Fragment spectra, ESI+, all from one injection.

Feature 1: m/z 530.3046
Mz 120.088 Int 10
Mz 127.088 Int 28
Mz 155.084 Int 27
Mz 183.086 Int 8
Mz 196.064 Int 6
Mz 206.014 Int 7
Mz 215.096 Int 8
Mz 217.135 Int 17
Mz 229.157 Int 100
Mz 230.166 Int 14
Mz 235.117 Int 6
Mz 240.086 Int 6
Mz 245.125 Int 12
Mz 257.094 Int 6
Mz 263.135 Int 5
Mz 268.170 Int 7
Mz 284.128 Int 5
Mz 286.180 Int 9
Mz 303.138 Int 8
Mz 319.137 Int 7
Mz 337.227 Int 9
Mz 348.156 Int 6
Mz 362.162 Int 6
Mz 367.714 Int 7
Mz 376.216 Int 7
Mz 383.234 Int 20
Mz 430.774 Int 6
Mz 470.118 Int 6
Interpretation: [M+H]+ of C27H39N5O6; a weak lead is CCC(C)C(NC(=O)C1CCCN1C(=O)CNC(=O)C1CCCN1C(=O)C(N)Cc1ccccc1)C(=O)O or something close to it. A better scan would help confirm this. Estimated probability 0.51. Retention time: 150 s.
Structure candidates for C27H39N5O6 [M+H]+, most likely first: CCC(C)C(NC(=O)C1CCCN1C(=O)CNC(=O)C1CCCN1C(=O)C(N)Cc1ccccc1)C(=O)O: 29% | CC(C)CC(NC(=O)C1CCCN1C(=O)CNC(=O)C1CCCN1C(=O)C(N)Cc1ccccc1)C(=O)O (in silico): 7% | CCC(C)C(NC(=O)C1CCCN1C(=O)C(Cc1ccccc1)NC(=O)C1CCCN1C(=O)CN)C(=O)O: 3% | none of these: 61%
Peaks: 127.088 C6H11N2O+ | 155.084 C12H11+ | 217.135 C13H17N2O+ | 230.166 C14H20N3+ | 245.125 C9H17N4O4+ | 263.135 C9H19N4O5+ | 268.170 C18H22NO+ | 284.128 C17H18NO3+ | 286.180 C18H24NO2+ | 319.137 C15H19N4O4+ | 348.156 C17H22N3O5+ | 362.162 C19H24NO6+ | 383.234 C23H31N2O3+

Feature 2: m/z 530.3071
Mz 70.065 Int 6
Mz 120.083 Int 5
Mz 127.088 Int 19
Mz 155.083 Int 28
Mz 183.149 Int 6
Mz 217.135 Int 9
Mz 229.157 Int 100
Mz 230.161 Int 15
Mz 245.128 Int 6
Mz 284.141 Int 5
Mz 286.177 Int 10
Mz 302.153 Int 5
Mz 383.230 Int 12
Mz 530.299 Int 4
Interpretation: [M+H]+ of C27H39N5O6; a weak lead is CCC(C)C(NC(=O)C1CCCN1C(=O)CNC(=O)C1CCCN1C(=O)C(N)Cc1ccccc1)C(=O)O or something close to it. Estimated probability 0.52. Retention time: 168 s.
Structure candidates for C27H39N5O6 [M+H]+, most likely first: CCC(C)C(NC(=O)C1CCCN1C(=O)CNC(=O)C1CCCN1C(=O)C(N)Cc1ccccc1)C(=O)O: 36% | CC(C)CC(NC(=O)C1CCCN1C(=O)CNC(=O)C1CCCN1C(=O)C(N)Cc1ccccc1)C(=O)O (in silico): 8% | CCC(C)C(NC(=O)C1CCCN1C(=O)C(Cc1ccccc1)NC(=O)C1CCCN1C(=O)CN)C(=O)O: 4% | none of these: 52%
Peaks: 70.065 C4H8N+ | 120.083 C8H10N+ | 127.088 C6H11N2O+ | 155.083 C7H11N2O2+ | 183.149 C10H19N2O+ | 217.135 C13H17N2O+ | 245.128 C14H17N2O2+ | 302.153 C16H20N3O3+ | 530.299 precursor

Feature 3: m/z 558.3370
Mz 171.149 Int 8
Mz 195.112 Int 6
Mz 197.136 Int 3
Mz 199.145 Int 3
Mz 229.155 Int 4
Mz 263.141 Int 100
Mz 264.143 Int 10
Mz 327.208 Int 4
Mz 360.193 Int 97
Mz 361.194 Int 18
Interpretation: Best ion formula, uncertain: C28H44N7O5+. This ion alone may not settle the call. Estimated probability 0.69. Retention time: 160 s.
Peaks: 171.149 C9H19N2O+ | 195.112 C10H15N2O2+ | 229.155 C11H21N2O3+ | 360.193 C19H26N3O4+

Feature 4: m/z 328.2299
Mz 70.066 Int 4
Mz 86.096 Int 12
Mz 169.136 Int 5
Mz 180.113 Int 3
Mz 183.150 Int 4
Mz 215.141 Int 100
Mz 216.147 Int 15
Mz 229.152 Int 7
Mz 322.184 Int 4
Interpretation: Best ion formula, uncertain: C21H30NO2+. The call may need more than this one scan. Estimated probability 0.62. Retention time: 133 s.
Structure candidates for C21H29NO2 [M+H]+, most likely first: 1-hydroxy-3-methyl-2-[(E)-undec-2-enyl]quinolin-4-one, CCCCCCCCC=CCc1c(C)c(=O)c2ccccc2n1O: 6% | CCCCCCC=CCCCCc1cc(O)c2ccccc2[n+]1[O-] (in silico): 6% | none of these: 88%
Peaks: 70.066 C4H8N+ | 86.096 C5H12N+ | 215.141 C15H19O+

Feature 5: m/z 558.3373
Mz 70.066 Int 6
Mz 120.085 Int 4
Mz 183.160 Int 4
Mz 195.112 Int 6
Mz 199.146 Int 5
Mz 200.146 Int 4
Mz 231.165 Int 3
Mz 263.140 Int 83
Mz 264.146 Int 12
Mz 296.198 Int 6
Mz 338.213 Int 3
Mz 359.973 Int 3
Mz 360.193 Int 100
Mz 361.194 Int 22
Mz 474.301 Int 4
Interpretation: Best ion formula, uncertain: C28H44N7O5+. This ion alone may not settle the call. Estimated probability 0.59. Retention time: 169 s.
Peaks: 70.066 C4H8N+ | 195.112 C10H15N2O2+ | 263.140 C14H19N2O3+ | 360.193 C19H26N3O4+

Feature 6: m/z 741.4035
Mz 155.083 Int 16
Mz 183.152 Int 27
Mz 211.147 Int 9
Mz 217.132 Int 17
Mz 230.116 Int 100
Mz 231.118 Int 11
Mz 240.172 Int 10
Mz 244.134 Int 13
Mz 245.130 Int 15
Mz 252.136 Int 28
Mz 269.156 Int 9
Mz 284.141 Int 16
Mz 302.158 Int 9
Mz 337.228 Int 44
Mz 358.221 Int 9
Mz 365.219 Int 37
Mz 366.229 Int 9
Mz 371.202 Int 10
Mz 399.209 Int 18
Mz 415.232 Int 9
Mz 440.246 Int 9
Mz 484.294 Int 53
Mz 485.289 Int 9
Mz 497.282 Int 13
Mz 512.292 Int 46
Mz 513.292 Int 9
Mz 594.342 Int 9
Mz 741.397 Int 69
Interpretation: [M+H]+ of C36H52N8O9; a weak lead is CCC(C)C(NC(=O)C1CCCN1C(=O)CNC(=O)C1CCCN1C(=O)C(N)Cc1ccccc1)C(=O)N1CCCC1C(=O)NC(CC(N)=O)C(=O)O or something close to it. A better scan would help confirm this. Estimated probability 0.58. Retention time: 154 s.
Structure candidates for C36H52N8O9 [M+H]+, most likely first: CCC(C)C(NC(=O)C1CCCN1C(=O)CNC(=O)C1CCCN1C(=O)C(N)Cc1ccccc1)C(=O)N1CCCC1C(=O)NC(CC(N)=O)C(=O)O: 58% | none of these: 42%
Peaks: 155.083 C7H11N2O2+ | 211.147 C16H19+ | 741.397 precursor

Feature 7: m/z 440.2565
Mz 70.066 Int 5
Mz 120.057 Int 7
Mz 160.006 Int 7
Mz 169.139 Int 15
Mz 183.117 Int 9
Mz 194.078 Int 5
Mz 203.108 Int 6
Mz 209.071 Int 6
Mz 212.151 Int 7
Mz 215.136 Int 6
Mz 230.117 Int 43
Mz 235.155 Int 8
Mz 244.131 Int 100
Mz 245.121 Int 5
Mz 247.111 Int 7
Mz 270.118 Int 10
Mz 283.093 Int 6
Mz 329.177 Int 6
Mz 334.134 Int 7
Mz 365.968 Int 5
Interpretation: Best ion formula, uncertain: C20H34N5O6+. A better scan would help confirm this. Estimated probability 0.56. Retention time: 46 s.
Structure candidates for C20H33N5O6 [M+H]+, most likely first: CC(C)C(NC(=O)C1CCCN1)C(=O)N1CCCC1C(=O)NC(CCC(N)=O)C(=O)O (in silico): 13% | none of these: 87%
Peaks: 70.066 C4H8N+ | 183.117 C14H15+ | 194.078 C5H12N3O5+ | 203.108 C13H15O2+ | 209.071 C13H9N2O+ | 212.151 C9H18N5O+ | 230.117 C14H16NO2+ | 245.121 C9H17N4O4+ | 270.118 C10H16N5O4+ | 283.093 C12H15N2O6+

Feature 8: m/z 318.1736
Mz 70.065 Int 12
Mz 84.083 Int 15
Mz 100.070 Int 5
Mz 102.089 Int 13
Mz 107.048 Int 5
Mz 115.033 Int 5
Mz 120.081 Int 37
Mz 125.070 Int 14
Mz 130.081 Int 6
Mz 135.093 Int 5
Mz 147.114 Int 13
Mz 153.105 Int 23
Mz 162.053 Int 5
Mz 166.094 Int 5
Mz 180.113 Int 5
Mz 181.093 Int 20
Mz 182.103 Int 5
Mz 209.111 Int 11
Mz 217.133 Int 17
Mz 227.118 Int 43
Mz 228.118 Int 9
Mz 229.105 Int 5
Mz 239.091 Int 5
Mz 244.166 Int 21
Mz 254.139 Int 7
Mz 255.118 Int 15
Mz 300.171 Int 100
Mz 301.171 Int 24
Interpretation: Best ion formula, uncertain: C18H24NO4+. A better scan would help confirm this. Some main peaks are unassigned, so the spectrum may be mixed. Retention time: 122 s.

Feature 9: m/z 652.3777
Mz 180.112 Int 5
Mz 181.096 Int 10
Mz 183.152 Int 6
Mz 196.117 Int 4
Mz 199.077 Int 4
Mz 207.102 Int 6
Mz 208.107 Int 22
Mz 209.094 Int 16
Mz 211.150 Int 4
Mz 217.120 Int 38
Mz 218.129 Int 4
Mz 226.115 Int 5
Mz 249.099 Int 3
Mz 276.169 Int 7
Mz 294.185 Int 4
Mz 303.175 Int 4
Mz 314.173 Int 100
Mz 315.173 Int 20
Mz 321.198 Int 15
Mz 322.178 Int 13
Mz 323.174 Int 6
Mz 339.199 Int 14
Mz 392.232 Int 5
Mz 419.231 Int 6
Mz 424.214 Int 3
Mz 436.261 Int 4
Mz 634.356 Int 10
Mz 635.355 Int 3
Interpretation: C30H50N7O9+; most likely C30H49N7O9 as [M+H]+. No structure assigned. Estimated probability 0.88. Retention time: 129 s.
Structure candidates for C30H49N7O9 [M+H]+, most likely first: CC(C)CC(NC(=O)C1CCCN1C(=O)C(N)CCC(N)=O)C(=O)N1CCCC1C(=O)N1CCCC1C(=O)NC(C(=O)O)C(C)O (in silico): 13% | none of these: 87%
Peaks: 180.112 C9H14N3O+ | 181.096 C9H13N2O2+ | 207.102 C12H15O3+ | 226.115 C5H16N5O5+ | 321.198 C21H25N2O+ | 634.356 C30H48N7O8+ (loss of H2O)

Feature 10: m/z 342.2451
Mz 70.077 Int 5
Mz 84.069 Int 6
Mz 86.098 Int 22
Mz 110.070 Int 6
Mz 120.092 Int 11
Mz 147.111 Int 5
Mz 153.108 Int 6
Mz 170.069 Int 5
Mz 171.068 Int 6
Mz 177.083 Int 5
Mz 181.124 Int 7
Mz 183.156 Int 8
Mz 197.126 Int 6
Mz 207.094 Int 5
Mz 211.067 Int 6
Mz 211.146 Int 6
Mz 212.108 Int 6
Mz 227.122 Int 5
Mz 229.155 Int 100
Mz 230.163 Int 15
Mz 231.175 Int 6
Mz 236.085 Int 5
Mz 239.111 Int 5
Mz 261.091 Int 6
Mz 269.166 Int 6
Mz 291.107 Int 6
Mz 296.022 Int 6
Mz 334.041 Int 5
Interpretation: Best ion formula, uncertain: C22H32NO2+. A better scan would help confirm this. Some main peaks are unassigned, so the spectrum may be mixed. Retention time: 144 s.

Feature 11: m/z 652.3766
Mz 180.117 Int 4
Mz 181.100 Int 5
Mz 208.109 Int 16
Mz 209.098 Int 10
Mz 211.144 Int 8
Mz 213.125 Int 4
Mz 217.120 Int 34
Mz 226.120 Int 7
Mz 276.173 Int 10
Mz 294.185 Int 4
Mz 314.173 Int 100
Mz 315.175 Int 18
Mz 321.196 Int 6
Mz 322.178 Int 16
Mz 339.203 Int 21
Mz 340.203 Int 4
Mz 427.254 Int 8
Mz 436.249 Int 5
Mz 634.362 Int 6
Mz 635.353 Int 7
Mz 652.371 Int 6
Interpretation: C30H50N7O9+; most likely C30H49N7O9 as [M+H]+. No structure assigned. Estimated probability 0.89. Retention time: 127 s.
Structure candidates for C30H49N7O9 [M+H]+, most likely first: CC(C)CC(NC(=O)C1CCCN1C(=O)C(N)CCC(N)=O)C(=O)N1CCCC1C(=O)N1CCCC1C(=O)NC(C(=O)O)C(C)O (in silico): 13% | none of these: 87%
Peaks: 181.100 C14H13+ | 208.109 C10H14N3O2+ | 211.144 C11H19N2O2+ | 321.196 C21H25N2O+ | 634.362 C30H48N7O8+ (loss of H2O) | 652.371 precursor

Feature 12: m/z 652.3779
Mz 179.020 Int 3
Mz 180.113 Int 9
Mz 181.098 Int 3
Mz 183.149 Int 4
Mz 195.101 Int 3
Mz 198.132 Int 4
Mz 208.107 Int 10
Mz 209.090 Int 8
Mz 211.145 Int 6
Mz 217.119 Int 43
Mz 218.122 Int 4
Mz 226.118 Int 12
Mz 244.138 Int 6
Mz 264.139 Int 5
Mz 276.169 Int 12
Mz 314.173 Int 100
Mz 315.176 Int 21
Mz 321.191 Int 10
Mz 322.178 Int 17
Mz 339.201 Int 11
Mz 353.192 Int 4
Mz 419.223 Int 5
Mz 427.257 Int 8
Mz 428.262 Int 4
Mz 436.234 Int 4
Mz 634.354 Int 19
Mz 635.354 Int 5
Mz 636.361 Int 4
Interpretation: C30H50N7O9+; most likely C30H49N7O9 as [M+H]+. No structure assigned. Estimated probability 0.87. Retention time: 140 s.
Structure candidates for C30H49N7O9 [M+H]+, most likely first: CC(C)CC(NC(=O)C1CCCN1C(=O)C(N)CCC(N)=O)C(=O)N1CCCC1C(=O)N1CCCC1C(=O)NC(C(=O)O)C(C)O (in silico): 13% | none of these: 87%
Peaks: 180.113 C9H14N3O+ | 183.149 C10H19N2O+ | 208.107 C10H14N3O2+ | 211.145 C11H19N2O2+ | 226.118 C10H16N3O3+ | 634.354 C30H48N7O8+ (loss of H2O)

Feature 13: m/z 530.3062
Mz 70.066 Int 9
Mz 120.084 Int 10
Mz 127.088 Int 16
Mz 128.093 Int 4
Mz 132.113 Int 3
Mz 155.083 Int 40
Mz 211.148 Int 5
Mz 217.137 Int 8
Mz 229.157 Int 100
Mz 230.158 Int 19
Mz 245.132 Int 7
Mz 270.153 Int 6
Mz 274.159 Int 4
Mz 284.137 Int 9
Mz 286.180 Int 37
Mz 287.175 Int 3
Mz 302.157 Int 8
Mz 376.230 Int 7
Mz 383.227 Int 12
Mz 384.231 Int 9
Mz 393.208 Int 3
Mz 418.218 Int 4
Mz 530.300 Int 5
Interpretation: [M+H]+ of C27H39N5O6; a weak lead is CCC(C)C(NC(=O)C1CCCN1C(=O)CNC(=O)C1CCCN1C(=O)C(N)Cc1ccccc1)C(=O)O or something close to it. Estimated probability 0.52. Retention time: 162 s.
Structure candidates for C27H39N5O6 [M+H]+, most likely first: CCC(C)C(NC(=O)C1CCCN1C(=O)CNC(=O)C1CCCN1C(=O)C(N)Cc1ccccc1)C(=O)O: 36% | CC(C)CC(NC(=O)C1CCCN1C(=O)CNC(=O)C1CCCN1C(=O)C(N)Cc1ccccc1)C(=O)O (in silico): 8% | CCC(C)C(NC(=O)C1CCCN1C(=O)C(Cc1ccccc1)NC(=O)C1CCCN1C(=O)CN)C(=O)O: 4% | none of these: 52%
Peaks: 70.066 C4H8N+ | 127.088 C6H11N2O+ | 155.083 C7H11N2O2+ | 211.148 C16H19+ | 245.132 C19H17+ | 286.180 C18H24NO2+ | 302.157 C14H24NO6+ | 418.218 C23H32NO6+ | 530.300 precursor

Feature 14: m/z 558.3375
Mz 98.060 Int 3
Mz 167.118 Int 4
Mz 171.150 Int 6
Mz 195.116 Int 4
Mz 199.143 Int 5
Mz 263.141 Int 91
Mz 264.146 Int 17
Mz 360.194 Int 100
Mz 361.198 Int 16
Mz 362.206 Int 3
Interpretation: Best ion formula, uncertain: C28H44N7O5+. This ion alone may not settle the call. Estimated probability 0.67. Retention time: 162 s.
Peaks: 171.150 C9H19N2O+ | 195.116 C15H15+ | 360.194 C19H26N3O4+

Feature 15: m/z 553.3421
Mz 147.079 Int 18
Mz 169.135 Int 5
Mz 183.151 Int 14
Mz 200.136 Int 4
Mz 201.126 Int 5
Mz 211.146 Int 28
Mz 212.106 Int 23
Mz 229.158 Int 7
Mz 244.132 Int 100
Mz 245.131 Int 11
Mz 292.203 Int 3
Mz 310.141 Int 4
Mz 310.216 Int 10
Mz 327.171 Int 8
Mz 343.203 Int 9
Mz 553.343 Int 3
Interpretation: [M+H]+ of C26H44N6O7; a weak lead is CC(C)CC(N)C(=O)N1CCCC1C(=O)NC(C(=O)N1CCCC1C(=O)NC(CCC(N)=O)C(=O)O)C(C)C or something close to it. Estimated probability 0.51. Retention time: 127 s.
Structure candidates for C26H44N6O7 [M+H]+, most likely first: CC(C)CC(N)C(=O)N1CCCC1C(=O)NC(C(=O)N1CCCC1C(=O)NC(CCC(N)=O)C(=O)O)C(C)C: 51% | CCC(C)C(N)C(=O)N1CCCC1C(=O)NC(C(=O)N1CCCC1C(=O)NC(CCC(N)=O)C(=O)O)C(C)C (in silico): 7% | none of these: 42%
Peaks: 169.135 C9H17N2O+ | 183.151 C10H19N2O+ | 201.126 C14H17O+ | 229.158 C16H21O+ | 244.132 C15H18NO2+ | 245.131 C19H17+ | 310.216 C21H28NO+

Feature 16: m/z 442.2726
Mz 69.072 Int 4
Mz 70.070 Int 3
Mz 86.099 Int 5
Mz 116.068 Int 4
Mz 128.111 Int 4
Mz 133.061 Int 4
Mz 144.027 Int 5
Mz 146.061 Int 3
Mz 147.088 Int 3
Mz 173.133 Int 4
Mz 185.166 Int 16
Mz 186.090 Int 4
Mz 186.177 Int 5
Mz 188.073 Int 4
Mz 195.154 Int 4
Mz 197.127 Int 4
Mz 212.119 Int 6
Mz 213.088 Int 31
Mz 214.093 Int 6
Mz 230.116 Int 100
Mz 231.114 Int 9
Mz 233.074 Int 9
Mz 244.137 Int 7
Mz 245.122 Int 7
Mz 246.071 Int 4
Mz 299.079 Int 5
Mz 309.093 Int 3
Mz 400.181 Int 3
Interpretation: Best ion formula, uncertain: C25H36N3O4+. The call may need more than this one scan. Estimated probability 0.65. Retention time: 98 s.
Peaks: 133.061 C4H9N2O3+ | 173.133 C13H17+ | 185.166 C10H21N2O+ | 186.090 C12H12NO+ | 213.088 C9H13N2O4+ | 233.074 C15H9N2O+

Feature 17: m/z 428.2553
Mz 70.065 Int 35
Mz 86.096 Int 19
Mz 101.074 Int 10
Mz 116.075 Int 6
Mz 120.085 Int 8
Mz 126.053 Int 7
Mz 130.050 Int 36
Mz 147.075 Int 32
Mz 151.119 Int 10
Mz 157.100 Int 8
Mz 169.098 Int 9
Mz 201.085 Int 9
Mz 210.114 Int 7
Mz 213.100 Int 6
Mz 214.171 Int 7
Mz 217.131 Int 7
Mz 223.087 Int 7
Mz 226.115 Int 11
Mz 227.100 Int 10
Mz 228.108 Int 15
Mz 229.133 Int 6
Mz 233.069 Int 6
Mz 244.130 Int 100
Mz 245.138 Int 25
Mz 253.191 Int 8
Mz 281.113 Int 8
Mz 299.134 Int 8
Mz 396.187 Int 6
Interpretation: C19H34N5O6+; most likely C19H33N5O6 as [M+H]+. No structure assigned. A better scan would help confirm this. Estimated probability 0.83. Retention time: 106 s.
Structure candidates for C19H33N5O6 [M+H]+, most likely first: CCC(C)C(NC(=O)C(C)N)C(=O)N1CCCC1C(=O)NC(CCC(N)=O)C(=O)O (in silico): 11% | CC(C)CC(NC(=O)C(C)N)C(=O)N1CCCC1C(=O)NC(CCC(N)=O)C(=O)O (in silico): 7% | none of these: 82%
Peaks: 70.065 C4H8N+ | 86.096 C5H12N+ | 130.050 C5H8NO3+ | 151.119 C4H15N4O2+ | 157.100 C12H13+ | 169.098 C8H13N2O2+ | 210.114 C11H16NO3+ | 223.087 C14H11N2O+ | 226.115 C5H16N5O5+ | 228.108 C8H14N5O3+ | 229.133 C14H17N2O+ | 244.130 C10H18N3O4+ | 245.138 C12H21O5+ | 253.191 C14H25N2O2+ | 281.113 C13H17N2O5+ | 299.134 C12H19N4O5+

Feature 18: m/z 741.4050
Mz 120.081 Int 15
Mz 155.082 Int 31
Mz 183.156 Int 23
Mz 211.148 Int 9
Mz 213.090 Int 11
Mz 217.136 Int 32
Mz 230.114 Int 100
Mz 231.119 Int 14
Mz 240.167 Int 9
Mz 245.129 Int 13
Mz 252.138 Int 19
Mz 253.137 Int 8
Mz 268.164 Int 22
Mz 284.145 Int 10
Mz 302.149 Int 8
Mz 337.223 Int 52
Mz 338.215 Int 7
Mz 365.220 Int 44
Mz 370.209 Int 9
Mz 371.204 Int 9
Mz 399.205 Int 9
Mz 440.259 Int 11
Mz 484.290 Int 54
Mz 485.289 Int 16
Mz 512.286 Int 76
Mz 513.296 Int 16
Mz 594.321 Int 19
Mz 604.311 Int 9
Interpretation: [M+H]+ of C36H52N8O9; a weak lead is CCC(C)C(NC(=O)C1CCCN1C(=O)CNC(=O)C1CCCN1C(=O)C(N)Cc1ccccc1)C(=O)N1CCCC1C(=O)NC(CC(N)=O)C(=O)O or something close to it. Estimated probability 0.63. Retention time: 162 s.
Structure candidates for C36H52N8O9 [M+H]+, most likely first: CCC(C)C(NC(=O)C1CCCN1C(=O)CNC(=O)C1CCCN1C(=O)C(N)Cc1ccccc1)C(=O)N1CCCC1C(=O)NC(CC(N)=O)C(=O)O: 63% | CC(C)CC(NC(=O)C1CCCN1C(=O)CNC(=O)C1CCCN1C(=O)C(N)Cc1ccccc1)C(=O)N1CCCC1C(=O)NC(CC(N)=O)C(=O)O (in silico): 3% | none of these: 34%
Peaks: 120.081 C8H10N+ | 155.082 C7H11N2O2+ | 211.148 C16H19+ | 240.167 C7H22N5O4+ | 252.138 C17H18NO+

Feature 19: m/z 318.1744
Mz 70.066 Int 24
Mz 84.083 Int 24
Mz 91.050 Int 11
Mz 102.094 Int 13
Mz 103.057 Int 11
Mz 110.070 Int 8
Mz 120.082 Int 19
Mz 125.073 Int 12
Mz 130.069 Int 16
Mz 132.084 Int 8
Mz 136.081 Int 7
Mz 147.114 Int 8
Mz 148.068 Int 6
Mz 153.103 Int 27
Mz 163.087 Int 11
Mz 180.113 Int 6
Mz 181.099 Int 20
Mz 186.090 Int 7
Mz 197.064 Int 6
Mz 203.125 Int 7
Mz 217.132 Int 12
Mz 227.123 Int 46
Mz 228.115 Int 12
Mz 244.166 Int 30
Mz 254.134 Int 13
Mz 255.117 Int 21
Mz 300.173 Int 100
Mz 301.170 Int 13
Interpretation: Best ion formula, uncertain: C18H24NO4+. A better scan would help confirm this. Some main peaks are unassigned, so the spectrum may be mixed. Retention time: 125 s.

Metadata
Organism: Pseudomonas aeruginosa
Mass spectrometer: microTOF LC
Study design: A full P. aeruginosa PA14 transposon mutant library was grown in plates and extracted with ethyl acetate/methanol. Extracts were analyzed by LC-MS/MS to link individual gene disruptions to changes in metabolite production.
Extract: ethyl acetate/methanol
Genotype: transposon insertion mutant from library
Strain: PA14
Title: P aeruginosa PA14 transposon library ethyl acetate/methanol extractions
Tags: proteomics
